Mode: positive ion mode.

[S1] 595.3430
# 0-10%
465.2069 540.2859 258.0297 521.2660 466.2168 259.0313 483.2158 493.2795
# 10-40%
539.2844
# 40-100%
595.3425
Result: No confident formula. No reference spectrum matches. RT 548 s.

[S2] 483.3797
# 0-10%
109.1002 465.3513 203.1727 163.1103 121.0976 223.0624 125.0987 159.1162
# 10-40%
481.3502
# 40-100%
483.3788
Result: Best ion formula, uncertain: C30H52NaO3+. This scan alone may not settle the call. RT 535 s.

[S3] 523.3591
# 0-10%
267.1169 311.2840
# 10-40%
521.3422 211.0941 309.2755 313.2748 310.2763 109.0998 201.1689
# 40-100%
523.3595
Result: Best ion formula, uncertain: C28H52NaO7+. RT 540 s.

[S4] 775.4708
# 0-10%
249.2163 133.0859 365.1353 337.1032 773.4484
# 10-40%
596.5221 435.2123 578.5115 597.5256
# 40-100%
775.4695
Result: Small ions: 133.0859 C6H13O3+. No confident formula. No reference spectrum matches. RT 526 s.

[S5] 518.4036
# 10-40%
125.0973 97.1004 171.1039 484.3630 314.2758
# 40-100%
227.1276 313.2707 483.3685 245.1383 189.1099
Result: Neutral losses: H2O + NH3 to 483.3685. Best ion formula, uncertain: C28H56NO7+. This scan alone may not settle the call. RT 543 s.

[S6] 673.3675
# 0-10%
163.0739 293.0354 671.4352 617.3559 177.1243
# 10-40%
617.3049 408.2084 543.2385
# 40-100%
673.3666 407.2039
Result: Neutral losses: C4H8 to 617.3049. No confident formula. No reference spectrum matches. RT 548 s.

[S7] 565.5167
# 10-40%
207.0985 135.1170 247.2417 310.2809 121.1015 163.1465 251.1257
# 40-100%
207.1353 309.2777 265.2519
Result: The ion is C36H69O4+. RT 539 s.

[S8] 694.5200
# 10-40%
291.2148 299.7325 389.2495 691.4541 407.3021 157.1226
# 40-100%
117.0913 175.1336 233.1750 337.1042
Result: Small ions: 157.1226 C9H17O2+, 117.0913 C6H13O2+. No confident formula. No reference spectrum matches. RT 536 s.

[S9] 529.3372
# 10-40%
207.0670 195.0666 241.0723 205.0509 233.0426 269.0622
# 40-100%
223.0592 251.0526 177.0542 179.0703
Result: Best ion formula, uncertain: C28H49O9+. This ion alone may not settle the call. RT 522 s.

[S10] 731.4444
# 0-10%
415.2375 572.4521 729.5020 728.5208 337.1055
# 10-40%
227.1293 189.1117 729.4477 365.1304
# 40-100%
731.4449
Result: No confident formula. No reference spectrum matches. RT 525 s.

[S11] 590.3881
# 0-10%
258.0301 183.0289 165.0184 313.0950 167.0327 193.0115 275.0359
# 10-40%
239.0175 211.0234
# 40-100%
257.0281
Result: Best ion formula, uncertain: C30H56NO10+. RT 548 s.

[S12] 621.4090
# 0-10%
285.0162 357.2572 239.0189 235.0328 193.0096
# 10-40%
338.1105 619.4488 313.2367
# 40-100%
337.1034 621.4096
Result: Tentative formulas, best first: C34H57N2O8+ (score 0.16, explains 74%). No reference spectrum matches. RT 542 s.

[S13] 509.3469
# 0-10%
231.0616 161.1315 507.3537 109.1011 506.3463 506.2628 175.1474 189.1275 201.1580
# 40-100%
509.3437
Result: Small ions: 161.1315 C12H17+, 109.1011 C8H13+. No confident formula. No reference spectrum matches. RT 532 s.

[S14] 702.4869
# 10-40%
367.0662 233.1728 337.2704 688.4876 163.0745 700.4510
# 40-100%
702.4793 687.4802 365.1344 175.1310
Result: No confident formula. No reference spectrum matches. RT 528 s.

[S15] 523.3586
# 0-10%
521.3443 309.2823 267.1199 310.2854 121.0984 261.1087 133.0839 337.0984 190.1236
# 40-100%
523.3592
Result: Best ion formula, uncertain: C28H52NaO7+. This scan alone may not settle the call. RT 543 s.

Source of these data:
Source: Homo sapiens
Mass spectrometer: maXis
Study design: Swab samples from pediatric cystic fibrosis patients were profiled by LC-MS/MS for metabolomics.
Method: maXis LC-MS/MS
Clinical group: pediatric cystic fibrosis
Title: Pediatric CF samples
